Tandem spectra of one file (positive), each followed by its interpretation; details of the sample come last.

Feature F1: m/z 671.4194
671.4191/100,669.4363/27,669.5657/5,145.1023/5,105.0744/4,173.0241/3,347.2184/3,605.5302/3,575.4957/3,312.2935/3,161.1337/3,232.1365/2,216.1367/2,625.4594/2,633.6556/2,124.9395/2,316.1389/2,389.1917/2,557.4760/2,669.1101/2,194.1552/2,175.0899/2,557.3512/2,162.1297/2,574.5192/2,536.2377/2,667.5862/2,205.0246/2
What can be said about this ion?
Small ions: 161.1337 C12H17+, 145.1023 C11H13+. RT = 604 s

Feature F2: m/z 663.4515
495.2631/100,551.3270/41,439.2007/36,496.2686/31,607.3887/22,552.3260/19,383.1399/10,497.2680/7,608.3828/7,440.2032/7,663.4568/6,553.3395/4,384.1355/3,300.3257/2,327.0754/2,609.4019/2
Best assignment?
Tentative composition C42H64O4P+. Another ion of the same compound would help confirm this. RT = 610 s

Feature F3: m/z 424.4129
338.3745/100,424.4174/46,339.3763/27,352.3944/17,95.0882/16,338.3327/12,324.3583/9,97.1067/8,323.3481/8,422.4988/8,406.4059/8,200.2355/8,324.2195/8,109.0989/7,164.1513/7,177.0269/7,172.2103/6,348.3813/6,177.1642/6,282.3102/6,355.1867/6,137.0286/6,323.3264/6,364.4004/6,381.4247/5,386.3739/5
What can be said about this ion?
Tentative composition C27H54NO2+. A better scan would help confirm this. Some main peaks are unassigned, so the spectrum may be mixed. RT = 611 s

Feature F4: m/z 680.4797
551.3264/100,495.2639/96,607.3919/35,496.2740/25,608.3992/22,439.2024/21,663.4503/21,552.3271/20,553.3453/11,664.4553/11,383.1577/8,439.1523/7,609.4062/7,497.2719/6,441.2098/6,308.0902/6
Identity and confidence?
Tentative composition C42H67NO4P+. RT = 614 s

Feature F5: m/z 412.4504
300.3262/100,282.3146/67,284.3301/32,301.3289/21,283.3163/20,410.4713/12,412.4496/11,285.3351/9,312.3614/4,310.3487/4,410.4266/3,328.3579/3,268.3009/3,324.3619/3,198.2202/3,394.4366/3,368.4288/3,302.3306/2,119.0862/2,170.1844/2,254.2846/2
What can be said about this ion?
Tentative composition C27H58NO+. RT = 607 s.
Annotated peaks: 282.3146 C19H40N+ | 300.3262 C19H42NO+ | 412.4496 precursor

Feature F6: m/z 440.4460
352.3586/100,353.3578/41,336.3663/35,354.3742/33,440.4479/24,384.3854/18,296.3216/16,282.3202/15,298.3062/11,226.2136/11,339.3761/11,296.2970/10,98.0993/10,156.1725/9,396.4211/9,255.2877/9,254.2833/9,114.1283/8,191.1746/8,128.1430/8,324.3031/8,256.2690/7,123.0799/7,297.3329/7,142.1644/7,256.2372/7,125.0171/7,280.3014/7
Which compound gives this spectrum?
Tentative composition C28H58NO2+. RT = 609 s.
Annotated peaks: 114.1283 C7H16N+ | 123.0799 C8H11O+ | 128.1430 C8H18N+ | 280.3014 C19H38N+ | 296.2970 C19H38NO+ | 352.3586 C23H46NO+ | 354.3742 C23H48NO+ | 384.3854 C24H50NO2+ | 396.4211 C26H54NO+ | 440.4479 precursor

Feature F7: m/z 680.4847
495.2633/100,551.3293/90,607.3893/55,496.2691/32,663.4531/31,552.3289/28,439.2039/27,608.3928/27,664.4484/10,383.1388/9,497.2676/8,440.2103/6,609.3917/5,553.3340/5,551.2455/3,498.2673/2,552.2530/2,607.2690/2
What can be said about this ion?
Tentative composition C42H67NO4P+. Class: Organic phosphoric acids and derivatives. RT = 615 s.
Annotated peaks: 439.2039 C26H32O4P+ | 551.3293 C34H48O4P+ | 552.3289 C33H47NO4P+ | 607.3893 C38H56O4P+ | 663.4531 C42H64O4P+ | 664.4484 C41H63NO4P+

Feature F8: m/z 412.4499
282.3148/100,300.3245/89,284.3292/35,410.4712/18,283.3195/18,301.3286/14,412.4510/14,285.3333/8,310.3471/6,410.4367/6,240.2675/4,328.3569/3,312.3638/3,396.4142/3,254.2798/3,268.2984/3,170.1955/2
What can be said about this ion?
Ion formula C27H58NO+; adduct and structure open. A better scan would help confirm this. RT = 609 s

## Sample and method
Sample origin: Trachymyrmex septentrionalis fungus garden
Mass spectrometer: maXis
Study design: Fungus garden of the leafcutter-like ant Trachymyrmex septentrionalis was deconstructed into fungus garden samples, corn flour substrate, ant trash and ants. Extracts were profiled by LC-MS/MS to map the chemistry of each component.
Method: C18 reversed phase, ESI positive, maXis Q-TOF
Material: fungus garden
Extract: dichloromethane:methanol 2:1
Title: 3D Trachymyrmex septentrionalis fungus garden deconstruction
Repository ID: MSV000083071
